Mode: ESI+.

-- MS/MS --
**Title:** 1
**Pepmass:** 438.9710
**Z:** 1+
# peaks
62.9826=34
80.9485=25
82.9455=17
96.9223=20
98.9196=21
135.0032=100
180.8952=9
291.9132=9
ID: Likely inorganic or metal-containing ion. The spectrum may be mixed. It comes off at 0.3 min.

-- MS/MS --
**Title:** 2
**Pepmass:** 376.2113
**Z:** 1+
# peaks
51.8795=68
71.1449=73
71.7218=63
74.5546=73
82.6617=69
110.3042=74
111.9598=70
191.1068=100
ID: Ion formula C21H30NO5+; adduct and structure open. This scan alone may not settle the call. Much of the strong signal is not assigned to this ion. It comes off at 0.8 min.

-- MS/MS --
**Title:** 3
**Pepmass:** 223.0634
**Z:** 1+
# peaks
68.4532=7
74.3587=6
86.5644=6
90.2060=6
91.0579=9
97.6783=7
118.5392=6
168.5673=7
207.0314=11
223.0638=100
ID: Likely siloxane background ion. This scan alone may not settle the call. It comes off at 0.6 min.

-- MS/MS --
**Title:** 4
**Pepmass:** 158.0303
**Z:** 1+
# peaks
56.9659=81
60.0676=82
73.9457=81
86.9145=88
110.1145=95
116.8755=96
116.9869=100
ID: Likely inorganic or metal-containing ion. It comes off at 0.3 min.

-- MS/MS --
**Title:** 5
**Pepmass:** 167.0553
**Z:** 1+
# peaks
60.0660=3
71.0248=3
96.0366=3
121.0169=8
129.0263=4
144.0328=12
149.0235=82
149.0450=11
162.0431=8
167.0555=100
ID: Ion formula probably C5H11O6+. This spectrum alone may not be enough to confirm it. It comes off at 2.3 min.

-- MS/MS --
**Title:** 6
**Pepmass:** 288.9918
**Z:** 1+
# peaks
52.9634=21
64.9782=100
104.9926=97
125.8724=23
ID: Likely inorganic or metal-containing ion. It comes off at 0.5 min.

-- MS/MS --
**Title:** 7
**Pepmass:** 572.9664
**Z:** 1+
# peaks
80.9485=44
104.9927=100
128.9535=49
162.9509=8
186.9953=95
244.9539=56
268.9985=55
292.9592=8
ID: Likely salt cluster ion: C12H18O12ClNa8+. It comes off at 0.3 min.

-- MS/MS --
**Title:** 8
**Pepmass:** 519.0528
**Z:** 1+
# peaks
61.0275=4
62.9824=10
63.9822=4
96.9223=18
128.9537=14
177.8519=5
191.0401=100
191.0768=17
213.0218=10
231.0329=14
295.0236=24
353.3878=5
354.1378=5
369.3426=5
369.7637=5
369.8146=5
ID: Tentative formulas, best first: C13H21N4O14P2+ (58% of fragment height). The spectrum may be mixed. It comes off at 0.3 min.

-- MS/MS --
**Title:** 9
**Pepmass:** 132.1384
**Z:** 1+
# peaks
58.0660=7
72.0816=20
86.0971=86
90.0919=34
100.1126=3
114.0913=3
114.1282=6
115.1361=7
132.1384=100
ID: C7H18NO+; most likely C7H17NO as [M+H]+. No structure assigned. Likely class: Organonitrogen compounds. It comes off at 2.0 min.
Structure candidates for C7H17NO [M+H]+, most likely first: N-methyl-N-propylpropan-1-amine oxide, CCC[N+](C)([O-])CCC (in silico) 0.13; something else 0.87
Peaks: 58.0660 = C3H8N+ (loss of C4H10O); 72.0816 = C4H10N+ (loss of C3H8O); 86.0971 = C5H12N+ (loss of C2H6O); 90.0919 = C4H12NO+ (loss of C3H6); 114.1282 = C7H16N+ (loss of H2O); 132.1384 = C7H18NO+ (precursor)

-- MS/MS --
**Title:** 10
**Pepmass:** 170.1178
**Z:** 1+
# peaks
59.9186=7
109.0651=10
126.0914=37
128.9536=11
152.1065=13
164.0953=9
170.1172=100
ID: Ion formula C9H16NO2+; adduct and structure open. This scan alone may not settle the call. It comes off at 4.9 min.
Peaks: 109.0651 = C7H9O+ (loss of C2H7NO); 126.0914 = C7H12NO+ (loss of C2H4O); 170.1172 = C9H16NO2+ (precursor)

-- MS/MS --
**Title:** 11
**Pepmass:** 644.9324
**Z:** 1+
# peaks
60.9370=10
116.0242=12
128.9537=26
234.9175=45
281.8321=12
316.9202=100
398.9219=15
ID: Likely inorganic or metal-containing ion. It comes off at 0.4 min.

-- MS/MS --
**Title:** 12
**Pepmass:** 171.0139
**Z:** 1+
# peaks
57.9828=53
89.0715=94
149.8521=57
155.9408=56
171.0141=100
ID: Likely inorganic or metal-containing ion. It comes off at 1.9 min.

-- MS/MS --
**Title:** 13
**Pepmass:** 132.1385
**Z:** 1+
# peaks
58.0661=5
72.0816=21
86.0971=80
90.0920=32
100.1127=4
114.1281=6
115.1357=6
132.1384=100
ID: C7H18NO+; most likely C7H17NO as [M+H]+. No structure assigned. It comes off at 4.7 min.
Structure candidates for C7H17NO [M+H]+, most likely first: N-methyl-N-propylpropan-1-amine oxide, CCC[N+](C)([O-])CCC (in silico) 0.13; something else 0.87
Peaks: 58.0661 = C3H8N+ (loss of C4H10O); 72.0816 = C4H10N+ (loss of C3H8O); 86.0971 = C5H12N+ (loss of C2H6O); 90.0920 = C4H12NO+ (loss of C3H6); 100.1127 = C6H14N+ (loss of CH4O); 114.1281 = C7H16N+ (loss of H2O); 132.1384 = C7H18NO+ (precursor)

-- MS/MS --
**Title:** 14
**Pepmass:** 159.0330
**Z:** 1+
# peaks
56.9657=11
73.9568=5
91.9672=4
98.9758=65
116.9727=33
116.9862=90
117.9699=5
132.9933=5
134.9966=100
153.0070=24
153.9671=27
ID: Likely inorganic or metal-containing ion. The spectrum may be mixed. It comes off at 4.8 min.

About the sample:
Species: Homo sapiens
MS platform: Thermo Scientific Q Exactive Orbitrap
Study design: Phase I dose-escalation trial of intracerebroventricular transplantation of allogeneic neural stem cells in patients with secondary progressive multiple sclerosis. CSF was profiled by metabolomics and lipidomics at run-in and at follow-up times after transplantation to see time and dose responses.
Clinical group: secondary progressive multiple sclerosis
Method: lipidomics positive mode
Material: cerebrospinal fluid
Treatment: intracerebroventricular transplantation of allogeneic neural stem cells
Time: run-in start (before transplantation)
Title: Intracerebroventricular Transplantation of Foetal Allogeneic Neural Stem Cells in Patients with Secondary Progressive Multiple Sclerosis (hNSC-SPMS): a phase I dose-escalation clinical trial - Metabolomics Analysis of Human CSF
